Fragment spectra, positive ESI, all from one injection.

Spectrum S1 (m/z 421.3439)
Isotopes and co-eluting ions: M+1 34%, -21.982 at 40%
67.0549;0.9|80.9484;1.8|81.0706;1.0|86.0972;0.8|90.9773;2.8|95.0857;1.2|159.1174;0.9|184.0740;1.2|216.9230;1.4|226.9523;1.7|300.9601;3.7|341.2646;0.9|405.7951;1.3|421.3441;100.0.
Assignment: Small ions: 159.1174 C12H15+, 95.0857 C7H11+, 86.0972 C5H12N+, 81.0706 C6H9+, 67.0549 C5H7+. No formula scored well. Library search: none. Elutes at 9.0 min. CE 40.

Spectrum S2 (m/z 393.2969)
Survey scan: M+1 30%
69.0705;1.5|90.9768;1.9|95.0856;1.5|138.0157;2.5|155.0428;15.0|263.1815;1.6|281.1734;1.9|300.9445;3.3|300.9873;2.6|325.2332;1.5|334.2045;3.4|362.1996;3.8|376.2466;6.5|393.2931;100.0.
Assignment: Small ions: 95.0856 C7H11+, 69.0705 C5H9+. No formula scored well. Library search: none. Elutes at 9.1 min. CE 40.

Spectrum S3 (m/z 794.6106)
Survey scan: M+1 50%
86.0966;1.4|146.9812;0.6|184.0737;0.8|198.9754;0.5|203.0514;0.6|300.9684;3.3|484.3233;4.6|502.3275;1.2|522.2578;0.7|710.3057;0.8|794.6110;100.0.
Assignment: Tentative composition C44H85NNaO9+. Another ion of the same compound would help confirm this. Confidence 0.88. Elutes at 9.0 min. CE 40.
Assigned peaks: m/z 86.0966 C5H12N+; m/z 146.9812 C3HNO6+•; m/z 484.3233 C24H47NNaO7+; m/z 794.6110 C44H85NNaO9+ (precursor)

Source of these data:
Sample origin: Triticum aestivum
Mass spectrometer: Thermo Q Exactive HF-X Orbitrap
Method: positive polarity, C18
Material: grain
Extract: 80% methanol
Strain: Zhengmai 7698
Sample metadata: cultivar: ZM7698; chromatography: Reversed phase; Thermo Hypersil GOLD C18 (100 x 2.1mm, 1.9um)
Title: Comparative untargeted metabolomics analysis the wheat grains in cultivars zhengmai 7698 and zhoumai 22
